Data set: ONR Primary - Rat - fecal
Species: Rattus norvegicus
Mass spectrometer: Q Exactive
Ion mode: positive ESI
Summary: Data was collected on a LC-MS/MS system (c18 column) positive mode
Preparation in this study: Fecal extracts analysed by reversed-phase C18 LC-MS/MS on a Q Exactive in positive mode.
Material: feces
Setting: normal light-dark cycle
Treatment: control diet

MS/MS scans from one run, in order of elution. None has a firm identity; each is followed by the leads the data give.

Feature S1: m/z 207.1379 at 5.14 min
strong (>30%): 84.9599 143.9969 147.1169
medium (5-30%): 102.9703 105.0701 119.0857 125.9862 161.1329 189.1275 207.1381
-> Composition C13H19O2+; not identified further.

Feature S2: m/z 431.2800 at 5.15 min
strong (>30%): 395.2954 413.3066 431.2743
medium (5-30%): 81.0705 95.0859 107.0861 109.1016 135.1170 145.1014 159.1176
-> Small ions: 159.1176 C12H15+, 145.1014 C11H13+, 135.1170 C10H15+, 109.1016 C8H13+, 107.0861 C8H11+, 95.0859 C7H11+, 81.0705 C6H9+. Formula: undetermined. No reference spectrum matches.

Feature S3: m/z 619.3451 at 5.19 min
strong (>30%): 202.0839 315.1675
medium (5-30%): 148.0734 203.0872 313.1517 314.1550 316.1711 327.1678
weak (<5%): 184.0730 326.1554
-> Likely Stercobilinogen, CCC1C(=O)NC(Cc2[nH]c(Cc3[nH]c(CC4NC(=O)C(C)C4CC)c(C)c3CCC(=O)O)c(CCC(=O)O)c2C)C1C (C33H48N4O6, [M+Na]+).
Candidates for C33H48N4O6 [M+Na]+, with the chance of each: Stercobilinogen, CCC1C(=O)NC(Cc2[nH]c(Cc3[nH]c(CC4NC(=O)C(C)C4CC)c(C)c3CCC(=O)O)c(CCC(=O)O)c2C)C1C (0.77); other (0.23)
Assigned peaks: 148.0734 = C7H11NNaO+; 202.0839 = C10H13NNaO2+; 314.1550 = C22H20NO+

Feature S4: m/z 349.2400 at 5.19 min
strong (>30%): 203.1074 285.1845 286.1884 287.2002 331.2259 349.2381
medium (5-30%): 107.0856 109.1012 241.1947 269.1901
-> Tentative composition C21H33O4+.
Assigned peaks: 107.0856 = C8H11+; 109.1012 = C8H13+; 203.1074 = C13H15O2+ loss of C8H18O2; 241.1947 = C18H25+ loss of C3H8O4; 269.1901 = C19H25O+ loss of C2H8O3; 285.1845 = C19H25O2+ loss of C2H8O2; 287.2002 = C19H27O2+ loss of C2H6O2; 331.2259 = C21H31O3+ loss of H2O; 349.2381 = C21H33O4+ precursor

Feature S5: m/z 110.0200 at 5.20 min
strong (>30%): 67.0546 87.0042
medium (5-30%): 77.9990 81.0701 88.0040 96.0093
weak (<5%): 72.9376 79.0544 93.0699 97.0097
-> Formula: undetermined. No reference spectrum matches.

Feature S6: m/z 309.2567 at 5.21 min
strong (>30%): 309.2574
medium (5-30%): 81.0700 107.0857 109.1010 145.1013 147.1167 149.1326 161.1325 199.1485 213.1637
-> Tentative composition C23H33+. A better scan would help confirm this.
Assigned peaks: 81.0700 = C6H9+; 107.0857 = C8H11+; 109.1010 = C8H13+; 145.1013 = C11H13+ loss of C12H20; 147.1167 = C11H15+ loss of C12H18; 149.1326 = C11H17+ loss of C12H16; 161.1325 = C12H17+ loss of C11H16; 199.1485 = C15H19+ loss of C8H14; 213.1637 = C16H21+ loss of C7H12; 309.2574 = C23H33+ precursor

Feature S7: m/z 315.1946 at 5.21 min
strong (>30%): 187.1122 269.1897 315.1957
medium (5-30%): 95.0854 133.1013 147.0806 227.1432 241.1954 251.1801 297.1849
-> Tentatively CC(C)c1ccc2c(c1)C(=O)CC1C(C)(C(=O)O)CCCC21C or a related isomer (C20H26O3, [M+H]+). Class: Prenol lipids.
Candidates for C20H26O3 [M+H]+, with the chance of each: CC(C)c1ccc2c(c1)C(=O)CC1C(C)(C(=O)O)CCCC21C (0.46); CC(C)c1ccc2c(c1)C(=O)CC1C(C)(OC=O)CCCC21C (0.08); 12-Oxograndiflorenic acid, C=C1CC23CCC4C(C)(C(=O)O)CCCC4(C)C2=CC(=O)C1C3 (0.06); CC(C)c1ccc2c(c1)CC(=O)C1C(C)(C(=O)O)CCCC21C (0.05); CC(C)c1ccc2c(c1)C(=O)CC1(C)C(C(=O)O)CCCC21C (0.04); other (0.31)
Assigned peaks: 95.0854 = C7H11+; 133.1013 = C10H13+ loss of C10H14O3; 147.0806 = C10H11O+ loss of C10H16O2; 187.1122 = C13H15O+ loss of C7H12O2; 227.1432 = C16H19O+ loss of C4H8O2; 241.1954 = C18H25+ loss of C2H2O3; 251.1801 = C19H23+ loss of CH2O2 + H2O; 269.1897 = C19H25O+ loss of CH2O2; 297.1849 = C20H25O2+ loss of H2O; 315.1957 = C20H27O3+ precursor

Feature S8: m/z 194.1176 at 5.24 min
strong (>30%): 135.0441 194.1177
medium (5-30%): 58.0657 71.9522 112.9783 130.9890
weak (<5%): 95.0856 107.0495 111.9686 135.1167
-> C11H16NO2+; most likely C11H16NO2 as [M]+. No structure assigned.
Candidates for C11H16NO2 [M]+, with the chance of each: (4-carboxyphenyl)methyl-trimethylazanium, C[N+](C)(C)Cc1ccc(C(=O)O)cc1 (0.48); (3-carboxyphenyl)methyl-trimethylazanium, C[N+](C)(C)Cc1cccc(C(=O)O)c1 (0.03); other (0.49)
Assigned peaks: 58.0657 = C3H8N+ loss of C8H8O2; 107.0495 = C7H7O+ loss of C4H9NO; 135.0441 = C8H7O2+ loss of C3H9N; 135.1167 = C10H15+ loss of CHNO2; 194.1177 = C11H16NO2+ precursor

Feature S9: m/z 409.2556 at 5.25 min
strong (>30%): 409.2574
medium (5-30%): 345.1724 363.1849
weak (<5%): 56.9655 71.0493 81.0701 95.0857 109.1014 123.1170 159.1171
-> Tentative composition C21H38NaO6+. This ion alone may not settle the call.

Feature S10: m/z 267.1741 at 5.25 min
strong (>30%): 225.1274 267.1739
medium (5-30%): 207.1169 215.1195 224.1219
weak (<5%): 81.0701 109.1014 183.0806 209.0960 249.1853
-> Tentative composition C19H23O+. A better scan would help confirm this.
Candidates for C19H22O [M+H]+, with the chance of each: 4-benzylidene-2,6-di(propan-2-yl)cyclohexa-2,5-dien-1-one, CC(C)C1=CC(=Cc2ccccc2)C=C(C(C)C)C1=O (0.07); CCCc1cccc2c1CC(=O)CC21CC2=CCC1C2 (0.05); CC(C)c1ccc2c(c1)C1(CC(=O)C2)CC2=CCC1C2 (0.04); CCCc1ccc2c(c1)C1(CC(=O)C2)CC2=CCC1C2 (0.03); CC(C)c1ccc2c(c1)CC(=O)CC21CC2=CCC1C2 (0.03); other (0.78)
Assigned peaks: 81.0701 = C6H9+ loss of C13H14O; 109.1014 = C8H13+ loss of C11H10O; 183.0806 = C13H11O+ loss of C6H12; 207.1169 = C16H15+ loss of C3H8O; 209.0960 = C15H13O+ loss of C4H10; 225.1274 = C16H17O+ loss of C3H6; 267.1739 = C19H23O+ precursor

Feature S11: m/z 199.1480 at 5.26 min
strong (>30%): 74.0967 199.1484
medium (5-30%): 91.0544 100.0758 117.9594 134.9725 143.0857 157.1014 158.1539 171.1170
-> Tentative composition C15H19+.

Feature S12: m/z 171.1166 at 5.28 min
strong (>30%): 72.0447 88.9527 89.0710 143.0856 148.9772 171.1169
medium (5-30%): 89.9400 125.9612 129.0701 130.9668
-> Composition C13H15+; not identified further. A better scan would help confirm this.

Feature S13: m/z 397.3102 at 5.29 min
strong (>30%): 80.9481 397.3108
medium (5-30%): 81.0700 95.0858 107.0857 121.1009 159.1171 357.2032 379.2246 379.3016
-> Composition C27H41O2+; not identified further.

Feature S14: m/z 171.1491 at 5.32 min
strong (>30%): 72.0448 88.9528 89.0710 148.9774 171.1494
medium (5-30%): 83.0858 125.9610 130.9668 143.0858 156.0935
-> Composition C9H19N2O+; not identified further.

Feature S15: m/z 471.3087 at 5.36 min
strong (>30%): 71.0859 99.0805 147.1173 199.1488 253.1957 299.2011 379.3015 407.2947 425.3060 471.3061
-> Neutral losses: CH2O2 + H2O to 407.2947. Ranked ion formulas (unconfirmed): C29H43O5+, score 0.86. Under C29H43O5+: fragment formulas: 425.3060 C28H41O3+, 407.2947 C28H39O2+, 379.3015 C27H39O+, 299.2011 C20H27O2+, 253.1957 C19H25+, 199.1488 C15H19+, 147.1173 C11H15+, 99.0805 C6H11O+, 71.0859 C5H11+. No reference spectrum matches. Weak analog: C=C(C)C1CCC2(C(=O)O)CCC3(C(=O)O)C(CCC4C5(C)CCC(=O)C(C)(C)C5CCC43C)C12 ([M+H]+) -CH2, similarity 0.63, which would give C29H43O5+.

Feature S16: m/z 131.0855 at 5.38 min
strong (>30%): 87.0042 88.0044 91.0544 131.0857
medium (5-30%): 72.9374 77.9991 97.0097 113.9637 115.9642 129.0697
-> Tentative composition C10H11+. Much of the strong signal is not assigned to this ion.

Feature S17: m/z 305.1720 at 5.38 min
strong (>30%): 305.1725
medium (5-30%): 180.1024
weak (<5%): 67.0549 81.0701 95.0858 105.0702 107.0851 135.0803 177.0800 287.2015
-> Composition C16H26NaO4+; not identified further. This ion alone may not settle the call.

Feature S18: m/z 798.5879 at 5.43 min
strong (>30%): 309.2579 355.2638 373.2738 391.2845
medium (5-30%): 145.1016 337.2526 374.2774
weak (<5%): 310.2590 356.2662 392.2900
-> [2M+NH4]+ of C24H38O4; probably 12-Ketolithocholic acid, CC(CCC(=O)O)C1CCC2C3CCC4CC(O)CCC4(C)C3CC(=O)C12C or a near isomer. This ion alone may not settle the call.
Assigned peaks: 145.1016 = C11H13+; 309.2579 = C23H33+; 337.2526 = C24H33O+; 355.2638 = C24H35O2+; 373.2738 = C24H37O3+; 391.2845 = C24H39O4+

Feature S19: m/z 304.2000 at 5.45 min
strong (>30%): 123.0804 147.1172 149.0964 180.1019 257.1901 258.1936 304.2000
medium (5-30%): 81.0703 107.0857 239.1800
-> Small ions: 149.0964 C10H13O+, 147.1172 C11H15+, 123.0804 C8H11O+, 107.0857 C8H11+, 81.0703 C6H9+. Formula: undetermined. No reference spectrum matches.

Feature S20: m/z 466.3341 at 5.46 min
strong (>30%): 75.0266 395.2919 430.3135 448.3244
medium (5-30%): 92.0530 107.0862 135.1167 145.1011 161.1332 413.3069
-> Tentative composition C27H48NO3S+. Class: Steroids and steroid derivatives.
Candidates for C27H47NO3S [M+H]+, with the chance of each: CSCCNC(=O)CCC(C)C1CCC2C3C(O)CC4CC(O)CCC4(C)C3CCC12C (0.19); CSCCNC(=O)CCC(C)C1CCC2C3CCC4CC(O)CCC4(C)C3CC(O)C12C (0.10); CSCCNC(=O)CCC(C)C1CCC2C3CC(O)C4CC(O)CCC4(C)C3CCC12C (in silico) (0.05); other (0.66)
Assigned peaks: 75.0266 = C3H7S+; 92.0530 = C3H10NS+; 107.0862 = C8H11+; 135.1167 = C10H15+; 145.1011 = C11H13+; 161.1332 = C12H17+; 430.3135 = C27H44NOS+ loss of 2 H2O; 448.3244 = C27H46NO2S+ loss of H2O

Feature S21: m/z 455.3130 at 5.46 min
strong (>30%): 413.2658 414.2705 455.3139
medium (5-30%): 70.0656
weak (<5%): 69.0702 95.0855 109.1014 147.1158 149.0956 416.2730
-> Neutral losses: C3H6 to 413.2658. Small ions: 109.1014 C8H13+, 95.0855 C7H11+, 70.0656 C4H8N+, 69.0702 C5H9+. Formula: undetermined. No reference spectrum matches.

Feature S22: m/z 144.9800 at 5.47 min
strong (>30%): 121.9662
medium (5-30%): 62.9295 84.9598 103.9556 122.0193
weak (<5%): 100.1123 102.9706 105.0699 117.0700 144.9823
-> Likely inorganic or metal-containing ion.

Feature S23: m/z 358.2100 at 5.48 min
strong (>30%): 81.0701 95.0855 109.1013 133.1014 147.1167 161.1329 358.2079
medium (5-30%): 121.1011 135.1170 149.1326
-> Small ions: 161.1329 C12H17+, 149.1326 C11H17+, 147.1167 C11H15+, 135.1170 C10H15+, 133.1014 C10H13+, 121.1011 C9H13+, 109.1013 C8H13+, 95.0855 C7H11+, 81.0701 C6H9+. Formula: undetermined. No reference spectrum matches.

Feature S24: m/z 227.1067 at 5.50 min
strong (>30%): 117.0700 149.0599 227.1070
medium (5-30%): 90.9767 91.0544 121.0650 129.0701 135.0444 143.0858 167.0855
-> Tentatively Pinosylvin methyl ether, COc1cc(O)cc(C=Cc2ccccc2)c1 or a related isomer (C15H14O2, [M+H]+).
Candidates for C15H14O2 [M+H]+, with the chance of each: Pinosylvin methyl ether, COc1cc(O)cc(C=Cc2ccccc2)c1 (0.38); C=C1C(OC)=CC(=O)C1C=Cc1ccccc1 (0.04); 5-methoxy-2-[(E)-2-phenylethenyl]phenol, COc1ccc(C=Cc2ccccc2)c(O)c1 (0.03); other (0.55)
Assigned peaks: 91.0544 = C7H7+ loss of C8H8O2; 117.0700 = C9H9+ loss of C6H6O2; 121.0650 = C8H9O+ loss of C7H6O; 129.0701 = C10H9+ loss of C5H6O2; 135.0444 = C8H7O2+ loss of C7H8; 143.0858 = C11H11+ loss of C4H4O2; 149.0599 = C9H9O2+ loss of C6H6; 167.0855 = C13H11+ loss of C2H4O2; 227.1070 = C15H15O2+ precursor

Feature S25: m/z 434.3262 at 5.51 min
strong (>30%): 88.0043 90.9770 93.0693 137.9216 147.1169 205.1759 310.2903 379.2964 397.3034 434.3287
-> Tentative composition C26H44NO4+.

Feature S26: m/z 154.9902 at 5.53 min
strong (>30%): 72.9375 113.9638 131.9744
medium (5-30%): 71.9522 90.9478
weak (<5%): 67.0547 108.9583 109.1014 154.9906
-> Likely inorganic or metal-containing ion.

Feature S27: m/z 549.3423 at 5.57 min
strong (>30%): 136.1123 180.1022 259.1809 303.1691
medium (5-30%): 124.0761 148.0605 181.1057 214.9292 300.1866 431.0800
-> Small ions: 136.1123 C9H14N+, 124.0761 C7H10NO+. Formula: undetermined. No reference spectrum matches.

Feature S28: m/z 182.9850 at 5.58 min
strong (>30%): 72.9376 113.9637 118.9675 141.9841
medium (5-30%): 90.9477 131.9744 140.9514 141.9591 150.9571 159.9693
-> Likely inorganic or metal-containing ion.

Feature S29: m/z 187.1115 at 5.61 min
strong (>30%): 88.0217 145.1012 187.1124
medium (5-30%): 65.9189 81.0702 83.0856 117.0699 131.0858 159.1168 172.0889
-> Tentative composition C13H15O+.

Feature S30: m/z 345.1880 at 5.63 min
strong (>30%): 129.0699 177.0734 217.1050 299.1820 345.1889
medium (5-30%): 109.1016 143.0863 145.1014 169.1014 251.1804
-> C21H29O2S+; most likely C21H28O2S as [M+H]+. No structure assigned. Class: Prenol lipids.
Assigned peaks: 109.1016 = C8H13+; 129.0699 = C10H9+; 143.0863 = C11H11+; 145.1014 = C11H13+; 169.1014 = C13H13+ loss of C8H16O2S; 177.0734 = C11H13S+ loss of C10H16O2; 217.1050 = C14H17S+ loss of C7H12O2; 251.1804 = C19H23+ loss of C2H6O2S; 299.1820 = C20H27S+ loss of CH2O2; 345.1889 = C21H29O2S+ precursor
